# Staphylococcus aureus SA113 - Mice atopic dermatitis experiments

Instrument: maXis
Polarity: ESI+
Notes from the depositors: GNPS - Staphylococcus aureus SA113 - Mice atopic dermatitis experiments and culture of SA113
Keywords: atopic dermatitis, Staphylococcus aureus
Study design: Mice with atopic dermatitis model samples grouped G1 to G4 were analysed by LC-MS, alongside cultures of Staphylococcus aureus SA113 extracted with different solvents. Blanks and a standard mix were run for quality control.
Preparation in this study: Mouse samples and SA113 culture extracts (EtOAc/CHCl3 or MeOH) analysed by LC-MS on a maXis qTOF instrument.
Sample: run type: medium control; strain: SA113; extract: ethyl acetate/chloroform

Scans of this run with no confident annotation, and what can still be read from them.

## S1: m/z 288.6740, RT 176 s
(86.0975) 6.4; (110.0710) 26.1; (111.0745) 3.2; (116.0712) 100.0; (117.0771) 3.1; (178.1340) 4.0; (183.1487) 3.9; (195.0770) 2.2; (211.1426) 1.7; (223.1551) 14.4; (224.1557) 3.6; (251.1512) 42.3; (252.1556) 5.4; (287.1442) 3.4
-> By mass alone: 86.0975 C5H12N+. No confident formula. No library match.

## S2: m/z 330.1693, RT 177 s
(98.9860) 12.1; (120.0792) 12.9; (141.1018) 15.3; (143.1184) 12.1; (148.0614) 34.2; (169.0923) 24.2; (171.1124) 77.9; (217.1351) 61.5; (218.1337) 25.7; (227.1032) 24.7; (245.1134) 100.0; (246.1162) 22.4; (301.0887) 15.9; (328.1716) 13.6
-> No confident formula. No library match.

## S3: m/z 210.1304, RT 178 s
(86.0969) 5.0; (92.0542) 4.6; (98.0590) 9.4; (103.0397) 50.3 <C4H7O3+>; (114.0909) 4.7; (117.0907) 40.2 <C6H13O2+ (C2H7NO3 lost)>; (149.0711) 5.0; (150.0878) 5.2; (166.1227) 6.4; (180.1385) 3.9; (183.1500) 42.7; (193.0689) 4.5; (193.1062) 100.0 <C8H17O5+ (NH3 lost)>; (194.1143) 11.8
-> C8H20NO5+; most likely C8H16O5 as [M+NH4]+. No structure assigned. (p = 0.83)

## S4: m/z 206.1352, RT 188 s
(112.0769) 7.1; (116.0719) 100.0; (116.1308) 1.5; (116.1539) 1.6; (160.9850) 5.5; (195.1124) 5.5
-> Candidate ion formulas, none certain: C9H20NO4+ 0.18. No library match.

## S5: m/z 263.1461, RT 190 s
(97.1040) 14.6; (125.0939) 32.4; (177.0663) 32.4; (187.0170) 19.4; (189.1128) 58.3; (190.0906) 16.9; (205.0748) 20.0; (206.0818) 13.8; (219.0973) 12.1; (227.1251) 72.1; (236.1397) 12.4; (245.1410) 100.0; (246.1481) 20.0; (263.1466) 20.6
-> Ion formula probably C12H23O6+. A better scan would help confirm this.

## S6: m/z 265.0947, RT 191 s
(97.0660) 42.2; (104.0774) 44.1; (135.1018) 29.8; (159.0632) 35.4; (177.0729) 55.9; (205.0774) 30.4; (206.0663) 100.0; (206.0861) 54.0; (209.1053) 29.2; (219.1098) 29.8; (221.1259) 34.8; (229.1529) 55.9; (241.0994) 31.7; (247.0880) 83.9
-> Neutral losses: H2O to 247.0880, C2H4O2 to 205.0774. By mass alone: 135.1018 C6H15O3+. No confident formula. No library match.

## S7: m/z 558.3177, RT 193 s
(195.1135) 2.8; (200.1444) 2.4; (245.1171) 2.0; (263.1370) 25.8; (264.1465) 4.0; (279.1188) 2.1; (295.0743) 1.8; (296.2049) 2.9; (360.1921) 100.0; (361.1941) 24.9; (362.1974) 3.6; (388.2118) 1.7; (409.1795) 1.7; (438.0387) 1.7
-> Likely CC(C)C(N)C(=O)NC(C(=O)N1CCCC1C(=O)N1CCCC1C(=O)NC(Cc1ccccc1)C(=O)O)C(C)C or a close isomer (C29H43N5O6, [M+H]+). (p = 0.76).
Ranked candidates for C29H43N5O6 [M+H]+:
CC(C)C(N)C(=O)NC(C(=O)N1CCCC1C(=O)N1CCCC1C(=O)NC(Cc1ccccc1)C(=O)O)C(C)C 76%
other 24%

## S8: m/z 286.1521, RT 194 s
(103.0537) 4.8 <C8H7+>; (121.0755) 20.3 <C7H9N2+>; (124.0767) 7.3 <C7H10NO+>; (130.0662) 100.0 <C9H8N+>; (131.0709) 9.6; (136.0771) 5.1 <C8H10NO+>; (170.0629) 5.3; (181.1007) 5.5 <C14H13+>; (209.1285) 8.6 <C11H17N2O2+ (C5H3N lost)>; (223.0930) 5.0; (241.1201) 5.5; (267.2348) 4.9; (284.1487) 7.3; (286.1549) 73.7
-> Ion formula probably C16H20N3O2+. A better scan would help confirm this. (p = 0.70)

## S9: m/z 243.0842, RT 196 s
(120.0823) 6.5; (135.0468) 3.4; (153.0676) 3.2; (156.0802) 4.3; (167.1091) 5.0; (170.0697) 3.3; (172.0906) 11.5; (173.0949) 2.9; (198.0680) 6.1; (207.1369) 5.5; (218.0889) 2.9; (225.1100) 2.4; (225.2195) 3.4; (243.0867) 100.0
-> Ion formula probably C12H11N4O2+.

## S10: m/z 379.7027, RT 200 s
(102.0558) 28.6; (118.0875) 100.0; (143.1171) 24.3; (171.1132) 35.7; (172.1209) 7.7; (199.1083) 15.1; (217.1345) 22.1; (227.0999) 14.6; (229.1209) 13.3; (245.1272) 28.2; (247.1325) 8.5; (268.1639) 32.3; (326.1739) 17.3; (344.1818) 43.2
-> By mass alone: 118.0875 C5H12NO2+, 102.0558 C4H8NO2+. No confident formula. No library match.

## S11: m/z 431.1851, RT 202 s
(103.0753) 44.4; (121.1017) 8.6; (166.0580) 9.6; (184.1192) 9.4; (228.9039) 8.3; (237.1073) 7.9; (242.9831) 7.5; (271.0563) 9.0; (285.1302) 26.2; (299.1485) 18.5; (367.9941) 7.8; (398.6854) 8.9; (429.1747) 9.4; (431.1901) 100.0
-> Neutral losses: C5H8O4 to 299.1485, C6H10O4 to 285.1302. By mass alone: 121.1017 C9H13+. No confident formula. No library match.

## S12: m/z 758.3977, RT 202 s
(199.1066) 8.8; (217.1316) 31.1; (227.1016) 33.5; (229.1169) 10.9; (245.1282) 13.7 <C14H17N2O2+>; (247.1293) 7.9; (268.1652) 23.9 <C13H22N3O3+>; (326.1696) 10.7; (344.1811) 100.0; (345.1887) 11.7; (346.1842) 8.9; (588.2986) 47.8; (589.3086) 9.9; (590.3161) 7.1
-> C37H56N7O10+; most likely C37H55N7O10 as [M+H]+. No structure assigned. (p = 0.85).
Ranked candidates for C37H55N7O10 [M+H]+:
CC(NC(=O)C(N)C(C)C)C(=O)N1CCCC1C(=O)NC(Cc1ccccc1)C(=O)N1CCCC1C(=O)NC(CCC(=O)O)C(=O)NC(C(=O)O)C(C)C (in silico) 22%
other 78%

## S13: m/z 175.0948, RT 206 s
(97.0645) 3.1; (111.0441) 29.8 <C6H7O2+ (C2H8O2 lost)>; (115.0741) 14.0 <C6H11O2+ (piece *CCCCC(=O)OC)>; (116.0638) 1.2; (119.0674) 1.0; (129.0565) 4.7 <C6H9O3+ (C2H6O lost)>; (133.9299) 1.0; (143.0707) 100.0 <C7H11O3+ (CH4O lost)>; (144.0768) 7.4; (151.0168) 1.3; (161.0811) 26.7 <C7H13O4+ (CH2 lost)>; (162.0869) 1.2; (163.0804) 1.2; (175.0945) 16.5
-> Likely Dimethyl adipate, COC(=O)CCCCC(=O)OC (C8H14O4, [M+H]+). (p = 0.81).
Ranked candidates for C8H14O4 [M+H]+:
Dimethyl adipate, COC(=O)CCCCC(=O)OC 81%
other 19%

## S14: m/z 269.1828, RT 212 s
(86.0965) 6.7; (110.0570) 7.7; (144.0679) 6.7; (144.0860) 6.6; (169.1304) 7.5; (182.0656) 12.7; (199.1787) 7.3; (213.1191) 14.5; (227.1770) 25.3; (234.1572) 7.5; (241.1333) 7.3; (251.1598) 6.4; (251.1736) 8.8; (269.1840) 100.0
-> Neutral losses: H2O to 251.1736. By mass alone: 86.0965 C5H12N+. Possible markers: 86.0965 (leucine or isoleucine immonium). No confident formula. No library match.

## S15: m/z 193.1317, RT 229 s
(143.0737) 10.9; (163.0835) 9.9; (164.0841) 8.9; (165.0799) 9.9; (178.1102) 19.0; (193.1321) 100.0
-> C11H17N2O+; most likely C11H16N2O as [M+H]+. No structure assigned. (p = 0.71)

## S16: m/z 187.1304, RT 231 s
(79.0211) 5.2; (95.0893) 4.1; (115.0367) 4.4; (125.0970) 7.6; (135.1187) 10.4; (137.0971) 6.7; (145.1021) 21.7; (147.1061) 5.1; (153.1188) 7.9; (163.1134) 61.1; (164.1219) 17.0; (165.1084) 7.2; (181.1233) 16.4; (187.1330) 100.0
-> No confident formula. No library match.

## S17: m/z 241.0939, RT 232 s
(143.0641) 3.5; (167.0582) 6.3; (168.0672) 3.5; (185.0697) 9.1 <C11H9N2O+ (C3H4O lost)>; (193.0801) 3.8; (195.0950) 3.7; (206.0875) 4.2; (211.0633) 6.6; (211.0884) 22.4 <C13H11N2O+ (CH2O lost)>; (212.0900) 7.2; (213.0615) 3.9; (223.0874) 27.9 <C14H11N2O+ (H2O lost)>; (224.0887) 7.8; (241.0964) 100.0 <precursor>
-> Ion formula probably C14H13N2O2+. A better scan would help confirm this. (p = 0.80)

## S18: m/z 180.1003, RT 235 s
(105.0467) 3.7; (105.0704) 100.0 <C8H9+ (C2H5NO2 lost)>; (106.0761) 6.6; (120.0772) 2.9; (147.0301) 5.5; (148.0717) 3.9; (154.0512) 5.2; (163.0918) 5.7; (180.1035) 30.4 <precursor>
-> Ion formula C10H14NO2+; adduct and structure open. A better scan would help confirm this. (p = 0.98)

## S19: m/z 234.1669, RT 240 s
(89.0571) 3.6; (100.0733) 1.9; (102.8586) 2.4; (103.0756) 10.0 <C5H11O2+>; (121.0602) 4.3; (121.0863) 79.2 <C5H13O3+>; (122.0917) 4.2; (136.9692) 1.2; (144.0989) 5.7; (145.1037) 1.7; (158.1183) 100.0 <C8H16NO2+ (C3H8O2 lost)>; (159.1217) 14.6; (217.1560) 2.2
-> Ion formula probably C11H24NO4+. A better scan would help confirm this. (p = 0.78).
Ranked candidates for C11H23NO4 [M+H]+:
CCCCNC(=O)OCCOCCOCC (in silico) 11%
other 89%

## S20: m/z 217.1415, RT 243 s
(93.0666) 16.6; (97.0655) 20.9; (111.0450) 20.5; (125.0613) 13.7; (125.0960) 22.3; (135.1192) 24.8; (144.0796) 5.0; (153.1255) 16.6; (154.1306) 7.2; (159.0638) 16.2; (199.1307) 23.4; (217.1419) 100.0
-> C11H21O4+; most likely C11H20O4 as [M+H]+. No structure assigned.

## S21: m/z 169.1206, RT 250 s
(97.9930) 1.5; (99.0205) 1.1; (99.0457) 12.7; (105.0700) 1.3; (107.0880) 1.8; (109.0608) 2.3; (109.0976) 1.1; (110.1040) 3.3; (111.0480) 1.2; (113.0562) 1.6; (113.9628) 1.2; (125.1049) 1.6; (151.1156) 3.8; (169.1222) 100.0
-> C10H17O2+; most likely C10H16O2 as [M+H]+. No structure assigned.

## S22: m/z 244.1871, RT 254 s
(91.0549) 1.5; (100.0763) 2.0; (163.1357) 1.5; (163.1527) 2.0; (173.0444) 2.1; (180.1721) 2.7; (181.1622) 4.4; (186.0892) 1.7; (190.1655) 2.4; (192.1469) 2.2; (207.0782) 1.7; (209.1512) 2.3; (226.1806) 100.0 <C13H24NO2+ (H2O lost)>; (227.1830) 17.3
-> C13H26NO3+; most likely C13H25NO3 as [M+H]+. No structure assigned. A better scan would help confirm this. (p = 0.92)

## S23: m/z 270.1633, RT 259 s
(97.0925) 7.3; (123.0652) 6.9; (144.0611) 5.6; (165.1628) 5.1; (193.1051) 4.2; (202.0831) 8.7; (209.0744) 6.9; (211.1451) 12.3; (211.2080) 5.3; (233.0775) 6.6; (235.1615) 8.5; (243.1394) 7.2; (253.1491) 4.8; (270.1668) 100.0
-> Ion formula probably C12H25NNaO4+. This ion alone may not settle the call.

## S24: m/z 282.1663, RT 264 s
(89.0574) 3.1; (105.0697) 7.5 <C8H9+>; (106.0726) 1.4; (117.0920) 6.1 <C6H13O2+>; (135.1020) 68.9 <C6H15O3+>; (136.1066) 6.5; (192.1027) 100.0 <C11H14NO2+ (C4H10O2 lost)>; (193.1066) 7.2
-> C15H24NO4+; most likely C15H23NO4 as [M+H]+. No structure assigned. Class: Benzene and substituted derivatives. (p = 0.88).
Ranked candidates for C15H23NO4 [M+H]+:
CCOCCOCCOC(=O)NCCc1ccccc1 (in silico) 11%
other 89%

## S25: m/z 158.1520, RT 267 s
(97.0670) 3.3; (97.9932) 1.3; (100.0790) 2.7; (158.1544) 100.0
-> Ion formula probably C9H20NO+. A better scan would help confirm this.

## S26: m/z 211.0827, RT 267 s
(167.0610) 26.3 <C11H7N2+ (C2H4O lost)>; (168.0664) 7.9; (169.0768) 100.0 <C11H9N2+ (C2H2O lost)>; (183.0526) 4.6; (183.1457) 4.7; (193.0785) 84.4; (194.0753) 11.2
-> Tentatively 1-acetyl beta carboline, CC(=O)c1nccc2c1[nH]c1ccccc12 (C13H10N2O, [M+H]+). A better scan would help confirm this. (p = 0.51).
Ranked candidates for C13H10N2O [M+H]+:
1-acetyl beta carboline, CC(=O)c1nccc2c1[nH]c1ccccc12 51%
other 49%

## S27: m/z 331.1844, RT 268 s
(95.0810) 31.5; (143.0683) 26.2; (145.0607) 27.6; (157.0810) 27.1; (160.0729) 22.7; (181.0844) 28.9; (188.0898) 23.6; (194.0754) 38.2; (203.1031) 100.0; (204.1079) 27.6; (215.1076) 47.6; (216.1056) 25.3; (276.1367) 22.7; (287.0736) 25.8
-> Ion formula probably C20H27O4+. A better scan would help confirm this.

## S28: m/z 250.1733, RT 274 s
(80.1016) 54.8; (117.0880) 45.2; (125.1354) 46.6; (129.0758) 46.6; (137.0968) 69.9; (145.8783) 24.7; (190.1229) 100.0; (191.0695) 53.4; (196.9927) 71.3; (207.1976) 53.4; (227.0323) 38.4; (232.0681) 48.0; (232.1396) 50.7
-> Ion formula probably C13H25NNaO2+. This ion alone may not settle the call.

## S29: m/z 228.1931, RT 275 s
(91.0544) 6.5 <C7H7+>; (95.0849) 20.5 <C7H11+>; (97.1014) 9.0 <C7H13+>; (105.0713) 6.0 <C8H9+>; (111.1176) 6.0 <C8H15+>; (142.1034) 5.3; (155.1080) 5.0 <C9H15O2+ (C4H11N lost)>; (169.0896) 9.3; (175.1522) 22.5; (176.1450) 5.8 <C12H18N+ (CH8O2 lost)>; (193.1581) 38.4 <C13H21O+ (H2O + NH3 lost)>; (211.1714) 23.9 <C13H23O2+ (NH3 lost)>; (212.1705) 7.7; (228.1969) 100.0 <precursor>
-> C13H26NO2+; most likely C13H25NO2 as [M+H]+. No structure assigned. (p = 0.81).
Ranked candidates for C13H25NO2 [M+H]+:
1-(heptan-2-ylamino)cyclopentane-1-carboxylic acid, CCCCCC(C)NC1(C(=O)O)CCCC1 14%
other 86%
